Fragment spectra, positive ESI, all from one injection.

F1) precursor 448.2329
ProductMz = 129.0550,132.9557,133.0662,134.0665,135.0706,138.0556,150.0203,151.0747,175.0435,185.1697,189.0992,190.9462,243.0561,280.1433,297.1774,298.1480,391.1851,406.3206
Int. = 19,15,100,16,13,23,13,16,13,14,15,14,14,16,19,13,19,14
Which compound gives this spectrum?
Ion formula probably C24H34NO7+. Another ion of the same compound would help confirm this. Retention 351 s.

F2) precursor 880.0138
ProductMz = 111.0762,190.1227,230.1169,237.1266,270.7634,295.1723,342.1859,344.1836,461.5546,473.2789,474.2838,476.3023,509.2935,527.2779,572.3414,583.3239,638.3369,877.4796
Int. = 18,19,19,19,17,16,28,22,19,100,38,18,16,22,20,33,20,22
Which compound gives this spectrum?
Not annotated. Retention 304 s.

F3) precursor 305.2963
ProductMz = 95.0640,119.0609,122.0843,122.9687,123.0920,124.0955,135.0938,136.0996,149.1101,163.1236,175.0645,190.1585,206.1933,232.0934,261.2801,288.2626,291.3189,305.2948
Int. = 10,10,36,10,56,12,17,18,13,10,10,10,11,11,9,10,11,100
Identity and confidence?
Ion formula probably C20H37N2+. Retention 618 s.

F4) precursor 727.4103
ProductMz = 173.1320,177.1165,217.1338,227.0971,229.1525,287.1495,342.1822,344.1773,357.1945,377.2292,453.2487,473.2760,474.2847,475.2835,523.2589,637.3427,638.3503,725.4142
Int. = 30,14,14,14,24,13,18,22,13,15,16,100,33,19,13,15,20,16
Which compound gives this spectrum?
By mass alone: 173.1320 C13H17+. Retention 293 s.

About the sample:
Organism listed for the study: Homo sapiens
Instrument: maXis
Preparation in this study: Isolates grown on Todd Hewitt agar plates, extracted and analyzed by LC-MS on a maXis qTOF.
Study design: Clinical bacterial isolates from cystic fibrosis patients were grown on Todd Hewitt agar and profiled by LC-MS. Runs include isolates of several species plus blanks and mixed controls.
Medium: Todd Hewitt agar
Material: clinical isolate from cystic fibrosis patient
Project: CF Strains Todd Hewitt Agar
Accession: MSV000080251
